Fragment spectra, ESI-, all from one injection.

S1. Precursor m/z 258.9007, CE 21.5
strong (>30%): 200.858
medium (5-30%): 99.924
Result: Reads as inorganic or metal-containing ion. This scan alone may not settle the call. (p = 0.78). Retention 20.2 min.

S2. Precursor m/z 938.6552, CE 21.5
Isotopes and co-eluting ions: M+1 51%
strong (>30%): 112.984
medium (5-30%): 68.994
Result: Best ion formula, uncertain: C50H93NNaO13-. This ion alone may not settle the call. Retention 20.2 min.

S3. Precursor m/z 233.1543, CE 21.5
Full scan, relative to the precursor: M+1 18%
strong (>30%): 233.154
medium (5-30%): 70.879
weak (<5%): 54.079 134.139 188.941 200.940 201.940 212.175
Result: Reads as inorganic or metal-containing ion. This scan alone may not settle the call. (p = 0.78). Retention 20.2 min.

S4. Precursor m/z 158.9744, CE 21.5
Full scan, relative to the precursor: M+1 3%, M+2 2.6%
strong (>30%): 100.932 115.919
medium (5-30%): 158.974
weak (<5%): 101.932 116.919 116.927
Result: Reads as inorganic or metal-containing ion. (p = 0.80). Retention 20.2 min.

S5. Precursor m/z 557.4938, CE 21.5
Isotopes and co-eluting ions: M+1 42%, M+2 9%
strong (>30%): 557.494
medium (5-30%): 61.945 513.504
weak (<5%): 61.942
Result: Ion C37H65O3-, likely [M-H]- of C37H66O3; structure open. (p = 0.85). Retention 20.2 min.
Peaks: 513.504 C36H65O-; 557.494 C37H65O3- precursor

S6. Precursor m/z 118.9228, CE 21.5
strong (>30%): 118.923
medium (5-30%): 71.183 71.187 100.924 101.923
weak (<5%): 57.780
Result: Reads as inorganic or metal-containing ion. This scan alone may not settle the call. (p = 0.78) The spectrum may be mixed. Retention 20.2 min.

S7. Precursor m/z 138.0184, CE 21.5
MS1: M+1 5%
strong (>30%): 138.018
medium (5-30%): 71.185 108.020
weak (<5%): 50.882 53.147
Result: Reads as inorganic or metal-containing ion. This scan alone may not settle the call. (p = 0.78). Retention 20.2 min.

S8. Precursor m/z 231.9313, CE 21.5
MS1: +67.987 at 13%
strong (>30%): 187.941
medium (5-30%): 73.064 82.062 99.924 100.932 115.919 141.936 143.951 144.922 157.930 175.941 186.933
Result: Reads as inorganic or metal-containing ion. (p = 0.80). Retention 20.4 min.

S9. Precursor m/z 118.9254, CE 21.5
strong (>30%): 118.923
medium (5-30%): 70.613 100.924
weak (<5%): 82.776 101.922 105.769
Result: Reads as inorganic or metal-containing ion. This scan alone may not settle the call. (p = 0.78) The spectrum may be mixed. Retention 20.4 min.

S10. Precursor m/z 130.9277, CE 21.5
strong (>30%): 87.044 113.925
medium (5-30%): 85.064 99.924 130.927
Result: Reads as inorganic or metal-containing ion. (p = 0.80) The spectrum may be mixed. Retention 20.4 min.

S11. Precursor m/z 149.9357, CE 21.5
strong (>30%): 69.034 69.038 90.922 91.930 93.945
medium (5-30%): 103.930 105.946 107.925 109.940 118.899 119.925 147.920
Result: Reads as inorganic or metal-containing ion. (p = 0.80). Retention 20.4 min.

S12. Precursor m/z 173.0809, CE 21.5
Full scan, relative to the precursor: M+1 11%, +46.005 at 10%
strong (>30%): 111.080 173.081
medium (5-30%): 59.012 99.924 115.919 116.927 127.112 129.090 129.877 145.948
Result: Reads as inorganic or metal-containing ion. This scan alone may not settle the call. (p = 0.78). Retention 20.4 min.

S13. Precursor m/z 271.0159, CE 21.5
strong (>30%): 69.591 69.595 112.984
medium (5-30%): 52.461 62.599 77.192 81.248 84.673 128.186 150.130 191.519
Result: Reads as inorganic or metal-containing ion. This scan alone may not settle the call. (p = 0.78). Retention 20.4 min.

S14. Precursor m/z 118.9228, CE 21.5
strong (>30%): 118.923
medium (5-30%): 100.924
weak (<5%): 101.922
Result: Reads as inorganic or metal-containing ion. This scan alone may not settle the call. (p = 0.78) The spectrum may be mixed. Retention 20.4 min.

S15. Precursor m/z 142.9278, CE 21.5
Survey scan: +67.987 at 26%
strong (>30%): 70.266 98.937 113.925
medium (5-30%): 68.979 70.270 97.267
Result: Reads as inorganic or metal-containing ion. This scan alone may not settle the call. (p = 0.78). Retention 20.4 min.

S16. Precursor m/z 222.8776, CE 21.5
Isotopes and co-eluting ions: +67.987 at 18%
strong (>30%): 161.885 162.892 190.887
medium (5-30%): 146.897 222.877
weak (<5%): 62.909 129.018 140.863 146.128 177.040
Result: Reads as inorganic or metal-containing ion. (p = 0.80). Retention 20.4 min.

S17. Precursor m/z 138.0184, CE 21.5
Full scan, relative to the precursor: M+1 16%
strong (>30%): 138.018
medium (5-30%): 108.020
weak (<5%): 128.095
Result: Reads as inorganic or metal-containing ion. This scan alone may not settle the call. (p = 0.78). Retention 20.4 min.

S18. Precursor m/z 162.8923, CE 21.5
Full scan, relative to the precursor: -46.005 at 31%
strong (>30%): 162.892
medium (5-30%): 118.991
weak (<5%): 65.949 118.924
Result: Reads as inorganic or metal-containing ion. This scan alone may not settle the call. (p = 0.78). Retention 20.4 min.

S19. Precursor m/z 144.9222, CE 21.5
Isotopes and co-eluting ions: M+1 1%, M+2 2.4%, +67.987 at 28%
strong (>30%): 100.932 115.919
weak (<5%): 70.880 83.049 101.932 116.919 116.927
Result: Reads as inorganic or metal-containing ion. (p = 0.80). Retention 20.4 min.

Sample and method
Source: Solanum lycopersicum
Instrument: Thermo Q Exactive Plus Orbitrap
Study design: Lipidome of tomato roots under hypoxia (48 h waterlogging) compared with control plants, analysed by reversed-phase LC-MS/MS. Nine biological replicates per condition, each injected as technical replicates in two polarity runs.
Sample metadata: material: roots; method: C30 reversed phase, negative mode; extract: isopropanol/chloroform/methanol lipid extraction; treatment: hypoxia (48 h waterlogging); strain: Moneymaker
Title: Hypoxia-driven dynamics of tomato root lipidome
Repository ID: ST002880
